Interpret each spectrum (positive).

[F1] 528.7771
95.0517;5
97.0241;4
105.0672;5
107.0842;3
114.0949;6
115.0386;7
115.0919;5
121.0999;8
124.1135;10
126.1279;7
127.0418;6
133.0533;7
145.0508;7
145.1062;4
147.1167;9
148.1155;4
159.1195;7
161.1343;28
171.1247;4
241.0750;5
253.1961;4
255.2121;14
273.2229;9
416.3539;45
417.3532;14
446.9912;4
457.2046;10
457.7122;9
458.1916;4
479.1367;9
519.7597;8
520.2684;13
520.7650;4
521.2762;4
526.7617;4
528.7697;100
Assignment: Small ions: 171.1247 C7H15N4O+, 161.1343 C12H17+, 126.1279 C8H16N+, 124.1135 C8H14N+. Retention time: 2.2 min.

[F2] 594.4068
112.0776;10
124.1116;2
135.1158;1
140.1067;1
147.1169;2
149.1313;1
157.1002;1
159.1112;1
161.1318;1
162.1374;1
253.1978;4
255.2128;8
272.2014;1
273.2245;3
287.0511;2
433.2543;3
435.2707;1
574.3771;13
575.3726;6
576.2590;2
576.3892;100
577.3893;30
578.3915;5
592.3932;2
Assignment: Composition C33H56NO8+; not identified further. A better scan would help confirm this. Retention time: 1.6 min.

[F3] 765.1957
317.0851;11 = C11H18NaO9+
331.1024;16 = C12H20NaO9+
455.9856;6
463.0825;13 = C10H23O20+
463.1421;100
464.1520;17
500.0099;5
540.0051;10
602.0282;17
622.0262;10
633.1481;6
677.8387;6
695.9661;13
719.0132;5
721.9606;11
739.9602;6
Assignment: Likely formula C32H38O20 ([M+Na]+, ion C32H38NaO20+). A better scan would help confirm this. Retention time: 0.7 min.
Structure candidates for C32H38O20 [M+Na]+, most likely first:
  0.10 Helicianeoide B, CC1OC(Oc2c(-c3ccc(O)c(O)c3)oc3cc(O)cc(O)c3c2=O)C(OC2OC(COC3OCC(O)C(O)C3O)C(O)C(O)C2O)C(O)C1O
  0.07 CC1OC(OCC2OC(Oc3c(-c4ccc(O)c(O)c4)oc4cc(O)cc(O)c4c3=O)C(OC3OCC(O)(CO)C3O)C(O)C2O)C(O)C(O)C1O
  0.07 CC1OC(OCC2OC(Oc3c(-c4ccc(O)c(O)c4)oc4cc(O)cc(O)c4c3=O)C(O)C(OC3OCC(O)C(O)C3O)C2O)C(O)C(O)C1O
  0.07 Quercetin 3-O-xylosyl-rutinoside, CC1OC(OCC2OC(Oc3c(-c4ccc(O)c(O)c4)oc4cc(O)cc(O)c4c3=O)C(O)C(O)C2O)C(O)C(OC2OC(CO)C(O)C2O)C1O
  0.03 quercetin 3-(2G-xylosylrutinoside), CC1OC(OCC2OC(Oc3c(-c4ccc(O)c(O)c4)oc4cc(O)cc(O)c4c3=O)C(OC3OCC(O)C(O)C3O)C(O)C2O)C(O)C(O)C1O
  0.66 not listed

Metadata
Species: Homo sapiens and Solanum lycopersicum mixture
Acquired on: maXis
Study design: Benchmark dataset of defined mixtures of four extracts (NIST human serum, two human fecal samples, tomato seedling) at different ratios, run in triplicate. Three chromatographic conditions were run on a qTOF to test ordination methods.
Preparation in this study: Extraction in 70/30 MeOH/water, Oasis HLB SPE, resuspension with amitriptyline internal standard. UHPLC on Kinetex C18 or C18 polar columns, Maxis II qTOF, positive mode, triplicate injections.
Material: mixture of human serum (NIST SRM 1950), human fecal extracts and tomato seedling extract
Serum percent: 25
Extract: 70/30 methanol/water, SPE Oasis HLB
Study: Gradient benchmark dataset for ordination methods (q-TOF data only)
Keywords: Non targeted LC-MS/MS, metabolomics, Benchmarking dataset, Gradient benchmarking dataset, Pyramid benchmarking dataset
